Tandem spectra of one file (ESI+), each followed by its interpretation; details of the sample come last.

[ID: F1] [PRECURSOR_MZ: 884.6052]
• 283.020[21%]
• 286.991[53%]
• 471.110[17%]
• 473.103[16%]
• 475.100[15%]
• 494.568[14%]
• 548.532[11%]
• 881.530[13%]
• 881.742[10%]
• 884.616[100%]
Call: Best ion formula, uncertain: C46H87NNaO13+. A better scan would help confirm this. It comes off at 11.6 min.
Peaks: 884.616: C46H87NNaO13+ precursor | 494.568: C34H72N+ | 286.991: C6H7O13+

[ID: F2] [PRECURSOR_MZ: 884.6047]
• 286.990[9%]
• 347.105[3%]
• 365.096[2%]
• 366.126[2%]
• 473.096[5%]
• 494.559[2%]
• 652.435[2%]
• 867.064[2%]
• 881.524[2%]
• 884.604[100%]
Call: Best ion formula, uncertain: C46H87NNaO13+. A better scan would help confirm this. It comes off at 11.5 min.

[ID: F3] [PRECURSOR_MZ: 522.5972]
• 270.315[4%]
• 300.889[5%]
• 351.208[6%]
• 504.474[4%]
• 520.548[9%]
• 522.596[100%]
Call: Best ion formula, uncertain: C36H76N+. It comes off at 12.2 min.

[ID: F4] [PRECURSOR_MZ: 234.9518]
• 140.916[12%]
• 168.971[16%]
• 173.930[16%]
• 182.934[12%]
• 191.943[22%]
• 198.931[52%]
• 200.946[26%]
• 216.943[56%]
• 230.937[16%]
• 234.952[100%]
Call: Mass differences fit H2O to 216.943, 2 H2O to 198.931. Formula: undetermined. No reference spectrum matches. It comes off at 13.3 min.

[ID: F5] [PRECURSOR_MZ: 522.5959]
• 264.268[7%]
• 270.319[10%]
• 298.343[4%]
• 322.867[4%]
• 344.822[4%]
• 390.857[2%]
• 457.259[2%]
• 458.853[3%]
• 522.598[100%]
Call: Best ion formula, uncertain: C36H76N+. It comes off at 12.1 min.

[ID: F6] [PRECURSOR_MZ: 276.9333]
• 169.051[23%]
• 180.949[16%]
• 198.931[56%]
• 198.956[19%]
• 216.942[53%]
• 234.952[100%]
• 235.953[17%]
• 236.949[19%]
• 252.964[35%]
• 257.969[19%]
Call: Reads as inorganic or metal-containing ion. It comes off at 5.5 min.

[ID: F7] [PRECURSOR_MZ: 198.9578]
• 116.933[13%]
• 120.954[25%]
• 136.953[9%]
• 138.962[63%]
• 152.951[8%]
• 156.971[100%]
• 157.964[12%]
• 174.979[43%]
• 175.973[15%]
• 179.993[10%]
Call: Reads as inorganic or metal-containing ion. It comes off at 6.9 min.

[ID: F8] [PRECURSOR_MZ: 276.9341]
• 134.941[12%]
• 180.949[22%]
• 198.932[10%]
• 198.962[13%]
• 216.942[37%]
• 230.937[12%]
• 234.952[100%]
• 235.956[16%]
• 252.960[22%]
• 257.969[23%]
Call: Reads as inorganic or metal-containing ion. It comes off at 7.1 min.

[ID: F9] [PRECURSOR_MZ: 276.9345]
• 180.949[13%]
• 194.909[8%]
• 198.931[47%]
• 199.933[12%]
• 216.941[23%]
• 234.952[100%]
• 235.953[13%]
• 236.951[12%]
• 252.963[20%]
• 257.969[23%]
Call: Reads as inorganic or metal-containing ion. It comes off at 6.1 min.

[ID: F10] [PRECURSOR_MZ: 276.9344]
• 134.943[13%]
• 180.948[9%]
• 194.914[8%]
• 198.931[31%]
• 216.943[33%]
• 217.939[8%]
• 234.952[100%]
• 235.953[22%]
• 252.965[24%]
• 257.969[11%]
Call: Reads as inorganic or metal-containing ion. It comes off at 7.2 min.

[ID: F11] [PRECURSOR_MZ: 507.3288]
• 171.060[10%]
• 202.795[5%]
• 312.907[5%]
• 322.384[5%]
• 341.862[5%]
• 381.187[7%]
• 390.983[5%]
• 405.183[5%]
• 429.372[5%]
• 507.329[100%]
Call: Ion formula C29H47O7+; adduct and structure open. A better scan would help confirm this. It comes off at 7.7 min.

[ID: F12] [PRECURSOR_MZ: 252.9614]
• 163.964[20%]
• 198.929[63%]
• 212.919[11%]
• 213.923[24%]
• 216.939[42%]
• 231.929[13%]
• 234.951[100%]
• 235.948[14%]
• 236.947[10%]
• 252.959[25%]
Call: Reads as inorganic or metal-containing ion. A better scan would help confirm this. It comes off at 13.4 min.

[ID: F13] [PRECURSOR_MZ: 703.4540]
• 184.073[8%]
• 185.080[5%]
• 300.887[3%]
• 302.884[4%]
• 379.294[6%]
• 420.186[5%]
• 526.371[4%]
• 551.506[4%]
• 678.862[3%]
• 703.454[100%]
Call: Formula: undetermined. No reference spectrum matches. It comes off at 10.0 min.

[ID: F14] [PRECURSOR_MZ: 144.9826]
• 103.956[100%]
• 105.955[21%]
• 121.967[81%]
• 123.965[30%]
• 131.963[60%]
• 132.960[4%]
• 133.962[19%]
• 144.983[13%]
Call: Reads as inorganic or metal-containing ion. It comes off at 12.5 min.

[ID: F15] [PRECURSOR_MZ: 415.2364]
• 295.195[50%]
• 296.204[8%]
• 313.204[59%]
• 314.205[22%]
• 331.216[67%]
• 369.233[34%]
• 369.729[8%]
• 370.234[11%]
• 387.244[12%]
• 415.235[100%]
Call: Mass differences fit CO to 387.244, CH2O2 to 369.233. Formula candidates: C27H31N2O2+, score 0.53; C22H31N4O4+, score 0.11. Top candidate: [M+H]+ of C27H30N2O2. If C27H31N2O2+: main product ions: 387.244 C26H31N2O+, 369.233 C26H29N2+, 331.216 C23H27N2+, 296.204 C20H26NO+. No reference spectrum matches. It comes off at 9.0 min.

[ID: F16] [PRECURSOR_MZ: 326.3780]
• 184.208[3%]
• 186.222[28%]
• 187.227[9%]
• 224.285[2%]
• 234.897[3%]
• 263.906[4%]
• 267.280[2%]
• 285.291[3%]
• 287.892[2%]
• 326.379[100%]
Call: [M]+ of C22H48N; probably Didecyl-dimethylammonium, CCCCCCCCCC[N+](C)(C)CCCCCCCCCC or a near isomer. Class: Organonitrogen compounds. It comes off at 8.4 min.
Possible structures for C22H48N [M]+ (probability): Didecyl-dimethylammonium, CCCCCCCCCC[N+](C)(C)CCCCCCCCCC (0.39) | none of these (0.61)
Peaks: 326.379: C22H48N+ precursor | 186.222: C12H28N+ (loss of C10H20) | 184.208: C12H26N+ (loss of C10H22)

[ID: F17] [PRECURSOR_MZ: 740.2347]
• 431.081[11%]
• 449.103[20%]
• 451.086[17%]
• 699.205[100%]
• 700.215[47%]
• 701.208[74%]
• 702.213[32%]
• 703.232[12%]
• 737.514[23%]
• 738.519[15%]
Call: Formula candidates: C40H38NO13+, score 0.10. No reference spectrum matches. It comes off at 11.7 min.

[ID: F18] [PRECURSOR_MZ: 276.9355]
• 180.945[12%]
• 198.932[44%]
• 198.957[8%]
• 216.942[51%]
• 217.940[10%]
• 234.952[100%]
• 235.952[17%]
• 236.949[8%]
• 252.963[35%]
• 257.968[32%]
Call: Reads as inorganic or metal-containing ion. It comes off at 13.3 min.

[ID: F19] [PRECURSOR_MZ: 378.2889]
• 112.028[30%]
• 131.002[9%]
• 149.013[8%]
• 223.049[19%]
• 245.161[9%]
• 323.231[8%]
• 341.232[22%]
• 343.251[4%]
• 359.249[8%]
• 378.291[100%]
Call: Mass differences fit H2O + NH3 to 343.251. Formula: undetermined. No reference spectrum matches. It comes off at 9.9 min.

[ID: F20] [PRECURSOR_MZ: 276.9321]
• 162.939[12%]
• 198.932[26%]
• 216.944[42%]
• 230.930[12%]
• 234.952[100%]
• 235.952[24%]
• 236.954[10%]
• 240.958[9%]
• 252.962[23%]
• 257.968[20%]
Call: Reads as inorganic or metal-containing ion. It comes off at 7.0 min.

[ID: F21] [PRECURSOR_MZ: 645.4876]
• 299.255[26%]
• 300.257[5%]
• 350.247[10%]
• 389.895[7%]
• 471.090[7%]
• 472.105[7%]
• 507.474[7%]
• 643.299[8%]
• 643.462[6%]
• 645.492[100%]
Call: Best ion formula, uncertain: C36H70O7P+. It comes off at 11.1 min.

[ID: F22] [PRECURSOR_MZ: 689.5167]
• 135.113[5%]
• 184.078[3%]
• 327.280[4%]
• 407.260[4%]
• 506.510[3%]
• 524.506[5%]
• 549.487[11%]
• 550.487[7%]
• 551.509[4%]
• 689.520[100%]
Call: Likely formula C38H73O8P ([M+H]+, ion C38H74O8P+). A better scan would help confirm this. It comes off at 11.1 min.
Possible structures for C38H73O8P [M+H]+ (probability): CCCCCCC=CCCCCCCCC(=O)OC(COC(=O)CCCCCCCCCCCCCCC)COP(=O)(O)OCCC (0.31) | none of these (0.69)
Peaks: 689.520: C38H74O8P+ precursor | 551.509: C35H67O4+ (loss of C3H7O4P) | 549.487: C35H65O4+ (loss of C3H9O4P) | 407.260: C20H40O6P+

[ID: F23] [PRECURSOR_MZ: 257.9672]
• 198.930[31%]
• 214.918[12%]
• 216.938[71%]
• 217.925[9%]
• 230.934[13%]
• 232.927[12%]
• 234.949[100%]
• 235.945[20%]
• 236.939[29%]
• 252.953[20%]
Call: Reads as inorganic or metal-containing ion. A better scan would help confirm this. It comes off at 13.3 min.

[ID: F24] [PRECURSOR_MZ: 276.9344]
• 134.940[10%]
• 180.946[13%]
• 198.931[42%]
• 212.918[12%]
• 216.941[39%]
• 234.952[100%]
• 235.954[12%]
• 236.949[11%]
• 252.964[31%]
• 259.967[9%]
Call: Reads as inorganic or metal-containing ion. It comes off at 6.5 min.

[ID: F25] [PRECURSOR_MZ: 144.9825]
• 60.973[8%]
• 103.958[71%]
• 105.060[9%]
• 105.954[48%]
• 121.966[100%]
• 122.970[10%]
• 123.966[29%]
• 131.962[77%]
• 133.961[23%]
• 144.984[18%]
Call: Reads as inorganic or metal-containing ion. It comes off at 12.4 min.

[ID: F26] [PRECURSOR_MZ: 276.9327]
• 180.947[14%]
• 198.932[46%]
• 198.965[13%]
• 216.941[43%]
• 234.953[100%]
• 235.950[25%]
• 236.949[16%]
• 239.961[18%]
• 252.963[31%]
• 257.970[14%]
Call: Reads as inorganic or metal-containing ion. It comes off at 7.2 min.

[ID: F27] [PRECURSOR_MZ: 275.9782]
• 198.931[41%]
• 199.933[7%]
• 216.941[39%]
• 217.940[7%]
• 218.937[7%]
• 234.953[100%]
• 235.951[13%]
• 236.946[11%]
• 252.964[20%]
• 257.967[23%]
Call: Reads as inorganic or metal-containing ion. It comes off at 12.9 min.

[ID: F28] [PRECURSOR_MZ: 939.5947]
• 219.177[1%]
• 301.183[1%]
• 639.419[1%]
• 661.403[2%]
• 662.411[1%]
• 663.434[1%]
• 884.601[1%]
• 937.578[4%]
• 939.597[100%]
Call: Best ion formula, uncertain: C56H84NaO10+. A better scan would help confirm this. It comes off at 11.5 min.
Peaks: 939.597: C56H84NaO10+ precursor | 301.183: C19H25O3+ | 219.177: C15H23O+

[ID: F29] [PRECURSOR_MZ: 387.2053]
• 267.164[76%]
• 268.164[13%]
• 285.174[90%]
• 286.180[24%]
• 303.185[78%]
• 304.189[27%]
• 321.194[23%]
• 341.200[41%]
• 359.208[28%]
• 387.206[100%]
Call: Mass differences fit CO to 359.208, CH2O2 to 341.200. Formula candidates: C17H31N4O4S+, score 0.16. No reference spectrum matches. It comes off at 8.0 min.

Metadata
Instrument: maXis
Time: baseline (visit 1)
Clinical group: chronic periodontitis
Method: C18 reversed-phase UPLC, maXis Q-TOF, positive ESI
Data set: Periodontitis
